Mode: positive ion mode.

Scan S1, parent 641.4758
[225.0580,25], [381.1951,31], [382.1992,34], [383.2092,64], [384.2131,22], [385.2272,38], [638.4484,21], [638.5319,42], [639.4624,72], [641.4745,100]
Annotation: Unknown. Elutes at 10.2 min.

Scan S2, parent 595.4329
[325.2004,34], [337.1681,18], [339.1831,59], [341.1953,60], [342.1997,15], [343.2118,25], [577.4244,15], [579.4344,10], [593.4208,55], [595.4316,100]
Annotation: Unknown. Elutes at 9.9 min.

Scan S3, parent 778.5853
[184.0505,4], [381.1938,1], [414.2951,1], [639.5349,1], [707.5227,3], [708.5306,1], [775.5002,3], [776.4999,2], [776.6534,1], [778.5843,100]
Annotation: Best ion formula, uncertain: C43H81NNaO9+. This ion alone may not settle the call. Elutes at 9.9 min.

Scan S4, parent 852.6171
[85.0654,7] <C5H9O+>, [184.0512,21], [425.2950,5], [428.3064,11], [546.1820,6], [665.5913,12], [666.5926,5], [667.6031,100] <C45H79O3+>, [668.6061,56], [669.6124,13]
Annotation: Best ion formula, uncertain: C48H87NO9P+. Elutes at 9.7 min.

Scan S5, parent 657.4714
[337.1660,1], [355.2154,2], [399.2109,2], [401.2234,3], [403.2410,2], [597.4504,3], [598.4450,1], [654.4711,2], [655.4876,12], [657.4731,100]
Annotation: Best ion formula, uncertain: C38H66NaO7+. This scan alone may not settle the call. Elutes at 10.1 min.

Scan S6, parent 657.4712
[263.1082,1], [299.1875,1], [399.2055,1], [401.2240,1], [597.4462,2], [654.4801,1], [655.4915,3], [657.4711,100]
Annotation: Best ion formula, uncertain: C38H66NaO7+. This scan alone may not settle the call. Elutes at 10.0 min.

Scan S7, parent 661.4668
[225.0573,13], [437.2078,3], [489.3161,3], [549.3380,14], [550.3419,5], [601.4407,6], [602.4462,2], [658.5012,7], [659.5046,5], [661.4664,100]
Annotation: Best ion formula, uncertain: C37H66NaO8+. Elutes at 10.2 min.

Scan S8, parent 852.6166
[85.0652,11] <C5H9O+>, [169.1698,5], [184.0506,15], [428.3099,8], [665.5875,13] <C45H77O3+>, [666.5920,6], [667.6038,100] <C45H79O3+>, [668.6064,59], [669.6082,13], [852.6191,6] <precursor>
Annotation: Best ion formula, uncertain: C48H87NO9P+. Elutes at 9.7 min.

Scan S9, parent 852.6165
[71.0469,6], [85.0657,9] <C5H9O+>, [184.0510,20] <C12H8O2+•>, [425.2953,8], [428.3103,7], [665.5857,8], [666.5844,6] <C44H76NO3+>, [667.6015,100] <C45H79O3+>, [668.6073,54], [669.6152,12]
Annotation: Best ion formula, uncertain: C48H87NO9P+. Elutes at 9.7 min.

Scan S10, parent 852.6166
[71.0476,7], [85.0657,8] <C5H9O+>, [131.0583,7], [184.0512,16], [428.3116,9], [665.5831,9] <C38H82O6P+>, [667.6031,100] <C45H79O3+>, [668.6061,63], [669.6111,15], [849.5889,9]
Annotation: Best ion formula, uncertain: C48H87NO9P+. Elutes at 9.8 min.

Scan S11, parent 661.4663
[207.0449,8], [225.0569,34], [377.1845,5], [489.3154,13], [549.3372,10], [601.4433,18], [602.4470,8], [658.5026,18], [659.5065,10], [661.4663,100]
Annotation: Best ion formula, uncertain: C37H66NaO8+. Elutes at 10.2 min.

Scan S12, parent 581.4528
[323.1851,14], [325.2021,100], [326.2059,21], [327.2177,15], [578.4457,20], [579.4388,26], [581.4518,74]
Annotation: Candidate ion formulas, none certain: C33H61N2O6+ 0.19. Elutes at 10.1 min.

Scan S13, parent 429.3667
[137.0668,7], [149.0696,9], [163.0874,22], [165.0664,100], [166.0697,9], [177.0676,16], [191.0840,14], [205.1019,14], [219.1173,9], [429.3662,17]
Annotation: Unknown. Elutes at 9.8 min.

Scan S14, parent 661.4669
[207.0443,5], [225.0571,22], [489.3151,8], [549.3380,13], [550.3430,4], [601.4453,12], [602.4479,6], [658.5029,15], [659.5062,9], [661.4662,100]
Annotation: Best ion formula, uncertain: C37H66NaO8+. Elutes at 10.2 min.

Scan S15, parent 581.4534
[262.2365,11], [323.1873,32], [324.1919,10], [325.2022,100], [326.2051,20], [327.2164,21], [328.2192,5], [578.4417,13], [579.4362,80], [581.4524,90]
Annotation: Candidate ion formulas, none certain: C33H61N2O6+ 0.20. Elutes at 10.2 min.

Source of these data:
Sample origin: Sarcophyton glaucum
Instrument: maXis
Material: soft coral tissue, dried
Latitude and longitude as deposited: 6.98 N, 134.22 E
Method: C18 reverse phase, ESI positive, maXis
Extract: dichloromethane-methanol (1:1)
Genotype: clade F
Study: Sarcophyton coral samples from Palau
MassIVE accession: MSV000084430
